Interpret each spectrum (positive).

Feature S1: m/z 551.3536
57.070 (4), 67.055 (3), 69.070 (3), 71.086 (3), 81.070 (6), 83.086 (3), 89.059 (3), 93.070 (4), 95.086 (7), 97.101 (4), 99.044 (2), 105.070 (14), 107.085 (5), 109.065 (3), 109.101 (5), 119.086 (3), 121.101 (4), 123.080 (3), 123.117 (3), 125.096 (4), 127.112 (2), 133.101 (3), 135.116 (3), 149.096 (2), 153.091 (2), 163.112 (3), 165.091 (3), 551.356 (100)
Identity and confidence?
Best ion formula, uncertain: C29H52NaO8+. This ion alone may not settle the call. Confidence 0.67. RT 324 s.
Assigned peaks: 551.356: precursor; 165.091: C10H13O2+; 163.112: C11H15O+; 153.091: C9H13O2+; 149.096: C10H13O+; 135.116: C10H15+; 127.112: C8H15O+; 123.117: C9H15+; 119.086: C9H11+; 109.101: C8H13+; 109.065: C7H9O+; 107.085: C8H11+; 105.070: C8H9+; 99.044: C5H7O2+; 97.101: C7H13+; 95.086: C7H11+; 93.070: C7H9+; 83.086: C6H11+; 81.070: C6H9+; 71.086: C5H11+; 69.070: C5H9+; 67.055: C5H7+; 57.070: C4H9+

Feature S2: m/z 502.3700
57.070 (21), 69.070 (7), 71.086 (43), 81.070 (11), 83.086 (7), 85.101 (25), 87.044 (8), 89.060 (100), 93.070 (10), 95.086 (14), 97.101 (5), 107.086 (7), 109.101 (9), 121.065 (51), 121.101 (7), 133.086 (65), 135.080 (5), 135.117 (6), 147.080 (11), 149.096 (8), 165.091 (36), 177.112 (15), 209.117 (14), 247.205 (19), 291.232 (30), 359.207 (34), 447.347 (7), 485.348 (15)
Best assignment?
Tentatively CCCCCCCCCc1ccc(OCCOCCOCCOCCOCCOCCO)cc1 or a related isomer (C27H48O7, [M+NH4]+). Class: Benzene and substituted derivatives. Confidence 0.51. RT 324 s.
Candidates for C27H48O7 [M+NH4]+, with the chance of each: CCCCCCC(C)(C)c1ccc(OCCOCCOCCOCCOCCOCCO)cc1 (21%); CCCCCCCCCc1ccc(OCCOCCOCCOCCOCCOCCO)cc1 (14%); other (65%)
Assigned peaks: 485.348: C27H49O7+ (loss of NH3); 359.207: C18H31O7+ (loss of C9H21N); 247.205: C17H27O+; 209.117: C12H17O3+; 165.091: C10H13O2+; 149.096: C10H13O+; 147.080: C10H11O+; 135.117: C10H15+; 121.065: C8H9O+; 109.101: C8H13+; 107.086: C8H11+; 97.101: C7H13+; 95.086: C7H11+; 93.070: C7H9+; 87.044: C4H7O2+; 85.101: C6H13+; 83.086: C6H11+; 81.070: C6H9+; 71.086: C5H11+; 69.070: C5H9+; 57.070: C4H9+

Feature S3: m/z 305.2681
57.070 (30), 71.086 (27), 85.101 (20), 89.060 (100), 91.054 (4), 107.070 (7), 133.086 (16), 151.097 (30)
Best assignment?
Tentatively 2-[2-(2-undecoxyethoxy)ethoxy]ethanol, CCCCCCCCCCCOCCOCCOCCO or a related isomer (C17H36O4, [M+H]+). Class: Organooxygen compounds. Confidence 0.70. RT 321 s.
Candidates for C17H36O4 [M+H]+, with the chance of each: 2-[2-(2-undecoxyethoxy)ethoxy]ethanol, CCCCCCCCCCCOCCOCCOCCO (70%); 2-[2-[2-(2-methyldecoxy)ethoxy]ethoxy]ethanol, CCCCCCCCC(C)COCCOCCOCCO (4%); other (26%)
Assigned peaks: 151.097: C6H15O4+ (loss of C11H22); 107.070: C4H11O3+ (loss of C13H26O); 91.054: C7H7+; 85.101: C6H13+; 71.086: C5H11+; 57.070: C4H9+

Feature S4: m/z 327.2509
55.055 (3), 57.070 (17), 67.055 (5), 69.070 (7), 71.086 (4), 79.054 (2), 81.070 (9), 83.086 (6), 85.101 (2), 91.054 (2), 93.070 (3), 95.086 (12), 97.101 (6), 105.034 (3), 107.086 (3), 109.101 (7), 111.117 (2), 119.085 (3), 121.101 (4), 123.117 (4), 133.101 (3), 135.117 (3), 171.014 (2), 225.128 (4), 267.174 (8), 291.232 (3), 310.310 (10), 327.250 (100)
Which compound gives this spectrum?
Low-mass fragments fit 135.117 C10H15+, 123.117 C9H15+, 119.085 C9H11+, 111.117 C8H15+, 109.101 C8H13+, 107.086 C8H11+, 97.101 C7H13+, 95.086 C7H11+, 93.070 C7H9+, 91.054 C7H7+, 85.101 C6H13+, 83.086 C6H11+, 81.070 C6H9+, 79.054 C6H7+, 71.086 C5H11+, 69.070 C5H9+, 67.055 C5H7+, 57.070 C4H9+, 55.055 C4H7+. RT 321 s.

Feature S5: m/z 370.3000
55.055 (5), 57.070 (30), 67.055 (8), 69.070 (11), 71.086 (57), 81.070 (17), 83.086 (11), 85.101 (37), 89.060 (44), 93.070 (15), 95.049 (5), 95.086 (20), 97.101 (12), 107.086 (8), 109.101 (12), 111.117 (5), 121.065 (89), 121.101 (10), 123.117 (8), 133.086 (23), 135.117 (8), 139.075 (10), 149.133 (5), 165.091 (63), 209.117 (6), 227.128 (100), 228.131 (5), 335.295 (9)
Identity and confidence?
Low-mass fragments fit 135.117 C10H15+, 123.117 C9H15+, 121.065 C8H9O+, 111.117 C8H15+, 109.101 C8H13+, 107.086 C8H11+, 97.101 C7H13+, 95.086 C7H11+, 93.070 C7H9+, 89.060 C4H9O2+, 85.101 C6H13+, 83.086 C6H11+, 81.070 C6H9+, 71.086 C5H11+, 69.070 C5H9+, 67.055 C5H7+, 57.070 C4H9+. RT 325 s.

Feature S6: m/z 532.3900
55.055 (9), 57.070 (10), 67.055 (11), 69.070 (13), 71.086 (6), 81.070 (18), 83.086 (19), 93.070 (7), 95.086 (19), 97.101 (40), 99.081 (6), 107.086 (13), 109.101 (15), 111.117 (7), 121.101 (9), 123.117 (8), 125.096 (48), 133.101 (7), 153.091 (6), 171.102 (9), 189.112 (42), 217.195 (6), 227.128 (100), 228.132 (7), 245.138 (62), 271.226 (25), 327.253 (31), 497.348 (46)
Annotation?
Low-mass fragments fit 123.117 C9H15+, 111.117 C8H15+, 109.101 C8H13+, 107.086 C8H11+, 99.081 C6H11O+, 97.101 C7H13+, 95.086 C7H11+, 93.070 C7H9+, 83.086 C6H11+, 81.070 C6H9+, 71.086 C5H11+, 69.070 C5H9+, 67.055 C5H7+, 57.070 C4H9+, 55.055 C4H7+. RT 320 s.

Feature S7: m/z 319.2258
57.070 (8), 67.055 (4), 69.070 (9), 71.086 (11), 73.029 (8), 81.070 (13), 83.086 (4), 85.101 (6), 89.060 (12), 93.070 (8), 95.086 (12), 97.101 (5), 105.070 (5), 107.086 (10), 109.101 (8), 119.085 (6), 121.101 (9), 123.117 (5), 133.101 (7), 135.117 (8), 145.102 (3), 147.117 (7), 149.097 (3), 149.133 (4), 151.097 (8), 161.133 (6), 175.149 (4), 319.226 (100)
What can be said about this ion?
Likely formula C18H32O3 ([M+Na]+, ion C18H32NaO3+). This ion alone may not settle the call. Confidence 0.89. RT 327 s.
Assigned peaks: 319.226: precursor; 175.149: C13H19+ (loss of C5H13NaO3); 161.133: C12H17+ (loss of C6H15NaO3); 149.133: C11H17+ (loss of C7H15NaO3); 149.097: C10H13O+ (loss of C8H19NaO2); 147.117: C11H15+ (loss of C7H17NaO3); 145.102: C11H13+ (loss of C7H19NaO3); 135.117: C10H15+ (loss of C8H17NaO3); 123.117: C9H15+ (loss of C9H17NaO3); 119.085: C9H11+; 109.101: C8H13+; 107.086: C8H11+; 105.070: C8H9+; 97.101: C7H13+; 95.086: C7H11+; 93.070: C7H9+; 85.101: C6H13+; 83.086: C6H11+; 81.070: C6H9+; 73.029: C3H5O2+; 71.086: C5H11+; 69.070: C5H9+; 67.055: C5H7+; 57.070: C4H9+

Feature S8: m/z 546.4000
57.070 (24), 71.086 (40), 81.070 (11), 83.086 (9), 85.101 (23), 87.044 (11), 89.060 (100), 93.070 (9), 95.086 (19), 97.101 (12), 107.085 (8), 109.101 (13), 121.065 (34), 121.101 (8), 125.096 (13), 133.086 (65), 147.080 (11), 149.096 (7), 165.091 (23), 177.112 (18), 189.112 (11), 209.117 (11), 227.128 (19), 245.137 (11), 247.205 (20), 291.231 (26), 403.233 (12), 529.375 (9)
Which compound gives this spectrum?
Tentatively CCCCCCCCCc1ccc(OCCOCCOCCOCCOCCOCCOCCO)cc1 (C29H52O8, [M+NH4]+). Class: Phenol ethers. Confidence 0.52. RT 323 s.
Candidates for C29H52O8 [M+NH4]+, with the chance of each: CCCCCCCCCc1ccc(OCCOCCOCCOCCOCCOCCOCCO)cc1 (52%); CCCCCCC(C)(C)c1ccc(OCCOCCOCCOCCOCCOCCOCCO)cc1 (9%); CCC(C)CCC(CC)c1ccc(OCCOCCOCCOCCOCCOCCOCCO)cc1 (4%); other (35%)
Assigned peaks: 529.375: C29H53O8+ (loss of NH3); 403.233: C20H35O8+ (loss of C9H21N); 291.231: C19H31O2+; 247.205: C17H27O+; 227.128: C12H19O4+; 209.117: C12H17O3+; 189.112: C9H17O4+; 165.091: C10H13O2+; 149.096: C10H13O+; 147.080: C10H11O+; 121.065: C8H9O+; 109.101: C8H13+; 107.085: C8H11+; 97.101: C7H13+; 95.086: C7H11+; 93.070: C7H9+; 87.044: C4H7O2+; 85.101: C6H13+; 83.086: C6H11+; 81.070: C6H9+; 71.086: C5H11+; 57.070: C4H9+

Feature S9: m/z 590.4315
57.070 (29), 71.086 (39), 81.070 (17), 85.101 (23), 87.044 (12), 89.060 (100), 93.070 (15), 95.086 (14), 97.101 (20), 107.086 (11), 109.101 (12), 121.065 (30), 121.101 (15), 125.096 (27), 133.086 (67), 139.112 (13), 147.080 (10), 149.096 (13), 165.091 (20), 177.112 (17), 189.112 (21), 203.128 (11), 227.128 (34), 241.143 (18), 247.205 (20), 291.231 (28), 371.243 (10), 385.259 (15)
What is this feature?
Low-mass fragments fit 139.112 C9H15O+, 121.065 C8H9O+, 109.101 C8H13+, 107.086 C8H11+, 97.101 C7H13+, 95.086 C7H11+, 93.070 C7H9+, 89.060 C4H9O2+, 87.044 C4H7O2+, 85.101 C6H13+, 81.070 C6H9+, 71.086 C5H11+, 57.070 C4H9+. RT 323 s.

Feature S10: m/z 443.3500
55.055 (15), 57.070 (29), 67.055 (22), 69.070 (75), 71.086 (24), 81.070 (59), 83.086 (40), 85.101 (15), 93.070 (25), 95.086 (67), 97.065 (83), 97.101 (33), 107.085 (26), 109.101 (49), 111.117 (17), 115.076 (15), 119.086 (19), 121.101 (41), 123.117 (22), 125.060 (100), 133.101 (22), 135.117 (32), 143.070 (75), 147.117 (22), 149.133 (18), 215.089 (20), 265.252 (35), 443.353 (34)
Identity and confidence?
Best ion formula, uncertain: C29H47O3+. A better scan would help confirm this. Confidence 0.88. RT 325 s.
Assigned peaks: 443.353: precursor; 265.252: C18H33O+ (loss of C11H14O2); 149.133: C11H17+; 147.117: C11H15+; 143.070: C7H11O3+; 135.117: C10H15+; 125.060: C7H9O2+; 123.117: C9H15+; 119.086: C9H11+; 115.076: C6H11O2+; 111.117: C8H15+; 109.101: C8H13+; 107.085: C8H11+; 97.101: C7H13+; 97.065: C6H9O+; 95.086: C7H11+; 93.070: C7H9+; 85.101: C6H13+; 83.086: C6H11+; 81.070: C6H9+; 71.086: C5H11+; 69.070: C5H9+; 67.055: C5H7+; 57.070: C4H9+; 55.055: C4H7+

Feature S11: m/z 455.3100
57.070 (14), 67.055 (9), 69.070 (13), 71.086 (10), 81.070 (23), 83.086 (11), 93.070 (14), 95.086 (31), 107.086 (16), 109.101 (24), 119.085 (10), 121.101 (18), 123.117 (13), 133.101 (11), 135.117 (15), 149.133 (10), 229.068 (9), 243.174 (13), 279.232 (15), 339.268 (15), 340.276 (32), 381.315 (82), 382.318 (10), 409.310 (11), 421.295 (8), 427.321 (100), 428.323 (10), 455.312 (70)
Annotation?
Low-mass fragments fit 149.133 C11H17+, 135.117 C10H15+, 123.117 C9H15+, 119.085 C9H11+, 109.101 C8H13+, 107.086 C8H11+, 95.086 C7H11+, 93.070 C7H9+, 83.086 C6H11+, 81.070 C6H9+, 71.086 C5H11+, 69.070 C5H9+, 67.055 C5H7+, 57.070 C4H9+. RT 325 s.

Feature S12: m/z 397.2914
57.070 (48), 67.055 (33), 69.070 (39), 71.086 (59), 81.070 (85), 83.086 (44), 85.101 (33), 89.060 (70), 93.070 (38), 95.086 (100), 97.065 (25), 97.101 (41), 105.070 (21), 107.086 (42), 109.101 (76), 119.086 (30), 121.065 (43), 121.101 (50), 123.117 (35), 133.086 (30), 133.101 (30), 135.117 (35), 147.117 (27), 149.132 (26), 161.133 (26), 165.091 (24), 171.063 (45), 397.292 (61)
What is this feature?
Low-mass fragments fit 161.133 C12H17+, 149.132 C11H17+, 147.117 C11H15+, 135.117 C10H15+, 123.117 C9H15+, 119.086 C9H11+, 109.101 C8H13+, 107.086 C8H11+, 105.070 C8H9+, 97.101 C7H13+, 95.086 C7H11+, 93.070 C7H9+, 89.060 C4H9O2+, 85.101 C6H13+, 83.086 C6H11+, 81.070 C6H9+, 71.086 C5H11+, 69.070 C5H9+, 67.055 C5H7+, 57.070 C4H9+. RT 327 s.

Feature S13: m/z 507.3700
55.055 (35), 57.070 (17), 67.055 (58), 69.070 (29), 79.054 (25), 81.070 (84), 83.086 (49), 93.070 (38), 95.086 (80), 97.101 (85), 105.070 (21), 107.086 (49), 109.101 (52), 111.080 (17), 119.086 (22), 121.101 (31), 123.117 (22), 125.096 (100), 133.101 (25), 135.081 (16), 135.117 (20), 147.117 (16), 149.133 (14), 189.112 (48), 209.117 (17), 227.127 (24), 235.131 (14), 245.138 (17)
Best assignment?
Best ion formula, uncertain: C30H51O6+. RT 326 s.
Assigned peaks: 245.138: C12H21O5+; 227.127: C12H19O4+; 209.117: C12H17O3+; 189.112: C9H17O4+; 149.133: C11H17+; 147.117: C11H15+; 135.117: C10H15+; 123.117: C9H15+; 119.086: C9H11+; 111.080: C7H11O+; 109.101: C8H13+; 107.086: C8H11+; 105.070: C8H9+; 97.101: C7H13+; 95.086: C7H11+; 93.070: C7H9+; 83.086: C6H11+; 81.070: C6H9+; 79.054: C6H7+; 69.070: C5H9+; 67.055: C5H7+; 57.070: C4H9+; 55.055: C4H7+

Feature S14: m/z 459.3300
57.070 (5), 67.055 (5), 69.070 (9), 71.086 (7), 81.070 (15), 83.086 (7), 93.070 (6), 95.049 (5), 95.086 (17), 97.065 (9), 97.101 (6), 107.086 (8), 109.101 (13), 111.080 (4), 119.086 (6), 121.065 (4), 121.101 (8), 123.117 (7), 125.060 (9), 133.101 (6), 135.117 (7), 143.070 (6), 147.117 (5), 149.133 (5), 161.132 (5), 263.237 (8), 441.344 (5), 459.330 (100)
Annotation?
Best ion formula, uncertain: C23H48NaO7+. This ion alone may not settle the call. Confidence 0.74. RT 321 s.
Assigned peaks: 459.330: precursor; 161.132: C12H17+; 149.133: C11H17+; 147.117: C11H15+; 143.070: C7H11O3+; 135.117: C10H15+; 125.060: C7H9O2+; 123.117: C9H15+; 121.065: C8H9O+; 119.086: C9H11+; 111.080: C7H11O+; 109.101: C8H13+; 107.086: C8H11+; 97.101: C7H13+; 97.065: C6H9O+; 95.086: C7H11+; 95.049: C6H7O+; 93.070: C7H9+; 83.086: C6H11+; 81.070: C6H9+; 71.086: C5H11+; 69.070: C5H9+; 67.055: C5H7+; 57.070: C4H9+

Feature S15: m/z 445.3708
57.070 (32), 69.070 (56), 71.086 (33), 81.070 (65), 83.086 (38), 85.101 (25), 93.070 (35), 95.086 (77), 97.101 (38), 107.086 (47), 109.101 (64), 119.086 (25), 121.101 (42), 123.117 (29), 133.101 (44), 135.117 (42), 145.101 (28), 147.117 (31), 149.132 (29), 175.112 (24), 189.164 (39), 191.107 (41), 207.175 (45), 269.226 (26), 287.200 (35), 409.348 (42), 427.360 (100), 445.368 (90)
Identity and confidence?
Precursor loses H2O to 427.360. Candidate ion formulas, none certain: C26H53O3S+ (score 0.69, explains 96%). The first would be C26H52O3S as [M+H]+. If C26H53O3S+: peaks explained: 427.360 C26H51O2S+, 409.348 C26H49OS+, 207.175 C14H23O+, 189.164 C14H21+, 149.132 C11H17+, 147.117 C11H15+, 145.101 C11H13+, 135.117 C10H15+, 123.117 C9H15+, 119.086 C9H11+, 109.101 C8H13+, 107.086 C8H11+, 97.101 C7H13+, 95.086 C7H11+, 93.070 C7H9+, 85.101 C6H13+, 83.086 C6H11+, 81.070 C6H9+, 71.086 C5H11+, 69.070 C5H9+, 57.070 C4H9+. RT 327 s.

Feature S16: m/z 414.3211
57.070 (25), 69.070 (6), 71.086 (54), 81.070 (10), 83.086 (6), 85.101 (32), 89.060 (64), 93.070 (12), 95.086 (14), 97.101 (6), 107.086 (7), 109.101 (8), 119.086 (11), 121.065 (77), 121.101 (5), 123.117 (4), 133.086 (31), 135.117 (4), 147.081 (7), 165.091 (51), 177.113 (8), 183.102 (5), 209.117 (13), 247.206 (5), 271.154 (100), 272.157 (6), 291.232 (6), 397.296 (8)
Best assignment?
Tentatively nonoxynol 4, CCCCCCCCCc1ccc(OCCOCCOCCOCCO)cc1 or a related isomer (C23H40O5, [M+NH4]+). Confidence 0.51. RT 325 s.
Candidates for C23H40O5 [M+NH4]+, with the chance of each: CCCCCCC(C)(C)c1ccc(OCCOCCOCCOCCO)cc1 (30%); nonoxynol 4, CCCCCCCCCc1ccc(OCCOCCOCCOCCO)cc1 (19%); other (51%)
Assigned peaks: 397.296: C23H41O5+ (loss of NH3); 271.154: C14H23O5+ (loss of C9H21N); 209.117: C12H17O3+; 183.102: C10H15O3+; 165.091: C10H13O2+; 147.081: C10H11O+; 135.117: C10H15+; 123.117: C9H15+; 121.065: C8H9O+; 119.086: C9H11+; 109.101: C8H13+; 107.086: C8H11+; 97.101: C7H13+; 95.086: C7H11+; 93.070: C7H9+; 85.101: C6H13+; 83.086: C6H11+; 81.070: C6H9+; 71.086: C5H11+; 69.070: C5H9+; 57.070: C4H9+

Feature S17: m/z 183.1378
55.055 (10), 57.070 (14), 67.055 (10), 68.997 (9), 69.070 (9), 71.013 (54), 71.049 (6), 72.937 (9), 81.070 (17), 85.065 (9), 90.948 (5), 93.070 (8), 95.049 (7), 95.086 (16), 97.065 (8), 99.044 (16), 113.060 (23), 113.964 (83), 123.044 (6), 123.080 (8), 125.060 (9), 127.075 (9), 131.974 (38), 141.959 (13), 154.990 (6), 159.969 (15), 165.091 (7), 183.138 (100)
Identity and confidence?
Likely formula C11H18O2 ([M+H]+, ion C11H19O2+). Confidence 0.95. RT 323 s.
Assigned peaks: 183.138: precursor; 127.075: C7H11O2+ (loss of C4H8); 125.060: C7H9O2+ (loss of C4H10); 113.060: C6H9O2+ (loss of C5H10); 99.044: C5H7O2+ (loss of C6H12); 97.065: C6H9O+ (loss of C5H10O); 95.086: C7H11+ (loss of C4H8O2); 95.049: C6H7O+ (loss of C5H12O); 93.070: C7H9+ (loss of C4H10O2); 85.065: C5H9O+ (loss of C6H10O); 81.070: C6H9+ (loss of C5H10O2); 71.049: C4H7O+ (loss of C7H12O); 71.013: C3H3O2+ (loss of C8H16); 69.070: C5H9+ (loss of C6H10O2); 68.997: C3HO2+ (loss of C8H18); 67.055: C5H7+ (loss of C6H12O2); 57.070: C4H9+ (loss of C7H10O2); 55.055: C4H7+ (loss of C7H12O2)

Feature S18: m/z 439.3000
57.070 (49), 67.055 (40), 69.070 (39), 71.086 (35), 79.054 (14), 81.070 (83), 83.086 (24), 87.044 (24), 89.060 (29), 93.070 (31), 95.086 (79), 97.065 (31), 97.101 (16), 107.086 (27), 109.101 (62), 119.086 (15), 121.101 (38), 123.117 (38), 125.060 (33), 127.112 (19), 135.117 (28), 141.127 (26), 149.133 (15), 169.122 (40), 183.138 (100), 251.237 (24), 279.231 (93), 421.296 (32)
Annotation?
Low-mass fragments fit 149.133 C11H17+, 135.117 C10H15+, 123.117 C9H15+, 119.086 C9H11+, 109.101 C8H13+, 107.086 C8H11+, 97.101 C7H13+, 97.065 C6H9O+, 95.086 C7H11+, 93.070 C7H9+, 89.060 C4H9O2+, 87.044 C4H7O2+, 83.086 C6H11+, 81.070 C6H9+, 79.054 C6H7+, 71.086 C5H11+, 69.070 C5H9+, 67.055 C5H7+, 57.070 C4H9+. Candidate ion formulas, none certain: C20H43N2O8+ (score 0.09, explains 96%). RT 325 s.

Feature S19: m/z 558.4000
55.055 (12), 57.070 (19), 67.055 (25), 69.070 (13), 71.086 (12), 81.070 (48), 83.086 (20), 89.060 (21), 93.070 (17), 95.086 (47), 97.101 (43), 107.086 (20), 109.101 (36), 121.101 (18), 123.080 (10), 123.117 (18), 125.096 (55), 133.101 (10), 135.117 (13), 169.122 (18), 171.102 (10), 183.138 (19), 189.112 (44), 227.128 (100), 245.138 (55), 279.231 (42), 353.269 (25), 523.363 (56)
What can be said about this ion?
Best ion formula, uncertain: C30H56NO8+. RT 326 s.
Assigned peaks: 523.363: C30H51O7+ (loss of H2O + NH3); 353.269: C21H37O4+; 279.231: C18H31O2+; 245.138: C12H21O5+; 227.128: C12H19O4+; 189.112: C9H17O4+; 183.138: C11H19O2+; 171.102: C9H15O3+; 169.122: C10H17O2+; 135.117: C10H15+; 123.117: C9H15+; 109.101: C8H13+; 107.086: C8H11+; 97.101: C7H13+; 95.086: C7H11+; 93.070: C7H9+; 83.086: C6H11+; 81.070: C6H9+; 71.086: C5H11+; 69.070: C5H9+; 67.055: C5H7+; 57.070: C4H9+; 55.055: C4H7+

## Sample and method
Organism or sample type: Homo sapiens
MS platform: Q Exactive
Method: C18 positive ESI, Q Exactive
Extract: ethanol-water (9:1)
Clinical group: healthy
Material: anal region
Title: Amerindians UrbanizationGradient
